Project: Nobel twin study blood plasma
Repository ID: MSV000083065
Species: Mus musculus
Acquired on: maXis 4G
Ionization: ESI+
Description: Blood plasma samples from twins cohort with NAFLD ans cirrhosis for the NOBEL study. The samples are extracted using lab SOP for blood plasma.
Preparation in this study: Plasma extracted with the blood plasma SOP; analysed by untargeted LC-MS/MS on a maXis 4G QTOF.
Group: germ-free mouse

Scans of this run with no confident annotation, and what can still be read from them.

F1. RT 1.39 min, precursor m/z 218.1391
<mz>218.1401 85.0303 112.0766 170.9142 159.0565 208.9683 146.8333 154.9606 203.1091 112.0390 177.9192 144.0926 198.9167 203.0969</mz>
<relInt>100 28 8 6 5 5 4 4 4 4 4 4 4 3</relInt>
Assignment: Composition C10H20NO4+; not identified further. A better scan would help confirm this.

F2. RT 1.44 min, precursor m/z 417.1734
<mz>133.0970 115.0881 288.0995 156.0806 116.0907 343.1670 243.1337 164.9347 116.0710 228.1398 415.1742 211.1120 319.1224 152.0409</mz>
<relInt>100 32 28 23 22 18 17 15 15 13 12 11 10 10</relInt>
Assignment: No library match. No confident formula. Small ions: 133.0970 C5H13N2O2+, 116.0710 C5H10NO2+.

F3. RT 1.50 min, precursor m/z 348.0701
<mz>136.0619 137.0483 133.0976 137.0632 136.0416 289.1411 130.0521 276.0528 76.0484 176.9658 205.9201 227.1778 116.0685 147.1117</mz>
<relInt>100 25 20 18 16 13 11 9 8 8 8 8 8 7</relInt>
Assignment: Tentatively adenosine 5'-monophosphate, Nc1ncnc2c1ncn2C1OC(COP(=O)(O)O)C(O)C1O or a related isomer (C10H14N5O7P, [M+H]+). Confidence 0.55.
Chance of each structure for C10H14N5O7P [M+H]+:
  13% 2'-Adenylic acid, Nc1ncnc2c1ncn2C1OC(CO)C(O)C1OP(=O)(O)O
  6% 3'-AMP, Nc1ncnc2c1ncn2C1OC(CO)C(OP(=O)(O)O)C1O
  6% adenosine 5'-monophosphate, Nc1ncnc2c1ncn2C1OC(COP(=O)(O)O)C(O)C1O
  4% 7-(5-O-phosphono-ribofuranosyl)-7H-purin-2-amine, N=c1nc2ncn(C3OC(COP(=O)(O)O)C(O)C3O)c2c[nH]1
  71% none of these

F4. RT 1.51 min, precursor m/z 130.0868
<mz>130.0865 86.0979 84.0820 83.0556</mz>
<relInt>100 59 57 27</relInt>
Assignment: Best ion formula, uncertain: C6H12NO2+.

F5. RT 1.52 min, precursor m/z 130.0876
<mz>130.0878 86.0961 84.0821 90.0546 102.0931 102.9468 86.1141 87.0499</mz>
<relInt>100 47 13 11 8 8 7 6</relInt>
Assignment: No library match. No confident formula. Losses from the precursor: CO to 102.0931, CH2O2 to 84.0821. Small ions: 90.0546 C3H8NO2+, 86.0961 C5H12N+.

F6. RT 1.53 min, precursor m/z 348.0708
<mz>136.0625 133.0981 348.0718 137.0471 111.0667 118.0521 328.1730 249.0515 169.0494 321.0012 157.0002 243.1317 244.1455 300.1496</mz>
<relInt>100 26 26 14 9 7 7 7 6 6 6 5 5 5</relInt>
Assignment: Best ion formula, uncertain: C10H15N5O7P+. Confidence 0.55.
Chance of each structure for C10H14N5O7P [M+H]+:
  30% 2'-Adenylic acid, Nc1ncnc2c1ncn2C1OC(CO)C(O)C1OP(=O)(O)O
  6% 3'-AMP, Nc1ncnc2c1ncn2C1OC(CO)C(OP(=O)(O)O)C1O
  64% none of these
Assigned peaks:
  111.0667 C4H7N4+
  136.0625 C5H6N5+
  137.0471 C5H5N4O+
  348.0718 C10H15N5O7P+ precursor

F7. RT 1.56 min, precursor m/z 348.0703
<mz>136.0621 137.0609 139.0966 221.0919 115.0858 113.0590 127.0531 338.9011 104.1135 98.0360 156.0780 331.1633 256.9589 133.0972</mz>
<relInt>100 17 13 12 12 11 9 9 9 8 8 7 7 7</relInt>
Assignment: Likely formula C10H14N5O7P ([M+H]+, ion C10H15N5O7P+). Confidence 0.70.
Chance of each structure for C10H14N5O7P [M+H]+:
  11% 2'-Adenylic acid, Nc1ncnc2c1ncn2C1OC(CO)C(O)C1OP(=O)(O)O
  4% 3'-AMP, Nc1ncnc2c1ncn2C1OC(CO)C(OP(=O)(O)O)C1O
  4% adenosine 5'-monophosphate, Nc1ncnc2c1ncn2C1OC(COP(=O)(O)O)C(O)C1O
  81% none of these
Assigned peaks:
  156.0780 C6H10N3O2+
  221.0919 C9H11N5O2+•

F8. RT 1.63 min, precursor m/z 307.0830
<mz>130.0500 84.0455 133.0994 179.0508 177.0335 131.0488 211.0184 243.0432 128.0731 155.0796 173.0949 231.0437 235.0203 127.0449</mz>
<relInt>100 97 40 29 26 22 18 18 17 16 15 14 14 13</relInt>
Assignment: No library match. No confident formula. Small ions: 84.0455 C4H6NO+.

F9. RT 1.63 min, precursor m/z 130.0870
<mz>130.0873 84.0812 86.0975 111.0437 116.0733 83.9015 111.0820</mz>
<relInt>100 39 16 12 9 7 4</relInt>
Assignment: Best ion formula, uncertain: C6H12NO2+. A better scan would help confirm this. Confidence 0.83.
Assigned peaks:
  84.0812 C5H10N+
  86.0975 C5H12N+
  130.0873 C6H12NO2+ precursor

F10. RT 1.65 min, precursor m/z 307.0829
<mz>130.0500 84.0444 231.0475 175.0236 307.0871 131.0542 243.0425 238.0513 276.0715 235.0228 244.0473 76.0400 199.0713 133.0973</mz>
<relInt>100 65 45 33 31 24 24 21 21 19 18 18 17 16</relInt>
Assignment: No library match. No confident formula. Small ions: 84.0444 C4H6NO+, 76.0400 C2H6NO2+.

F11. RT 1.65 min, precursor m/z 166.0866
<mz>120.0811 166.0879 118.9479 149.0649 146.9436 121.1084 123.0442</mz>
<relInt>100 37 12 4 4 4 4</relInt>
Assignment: [M+H]+ of C9H11NO2, probably Phenylalanine, NC(Cc1ccccc1)C(=O)O. Class: Carboxylic acids and derivatives. A better scan would help confirm this. Confidence 0.85.
Chance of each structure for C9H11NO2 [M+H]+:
  85% Phenylalanine, NC(Cc1ccccc1)C(=O)O
  15% none of these
Assigned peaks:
  120.0811 C8H10N+ phenylalanine immonium
  166.0879 C9H12NO2+ precursor

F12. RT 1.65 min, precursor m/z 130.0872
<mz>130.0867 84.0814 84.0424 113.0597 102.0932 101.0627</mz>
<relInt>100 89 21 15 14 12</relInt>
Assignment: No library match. No confident formula. Losses from the precursor: CO to 102.0932, CH2O2 to 84.0814. Small ions: 84.0814 C5H10N+.

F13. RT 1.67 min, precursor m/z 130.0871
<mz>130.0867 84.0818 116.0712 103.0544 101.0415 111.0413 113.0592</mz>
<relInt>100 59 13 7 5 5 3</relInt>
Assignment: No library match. No confident formula. Losses from the precursor: CH2O2 to 84.0818. Small ions: 116.0712 C5H10NO2+, 84.0818 C5H10N+.

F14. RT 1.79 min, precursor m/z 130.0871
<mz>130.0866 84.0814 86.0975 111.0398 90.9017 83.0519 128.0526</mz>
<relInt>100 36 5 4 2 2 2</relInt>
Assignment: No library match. No confident formula. Losses from the precursor: CO2 to 86.0975, CH2O2 to 84.0814. Small ions: 86.0975 C5H12N+, 84.0814 C5H10N+.

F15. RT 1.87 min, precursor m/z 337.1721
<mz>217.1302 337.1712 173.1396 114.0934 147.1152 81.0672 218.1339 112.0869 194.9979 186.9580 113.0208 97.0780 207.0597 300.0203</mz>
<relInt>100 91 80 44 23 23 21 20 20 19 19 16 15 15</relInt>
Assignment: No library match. No confident formula. Small ions: 112.0869 C5H10N3+.
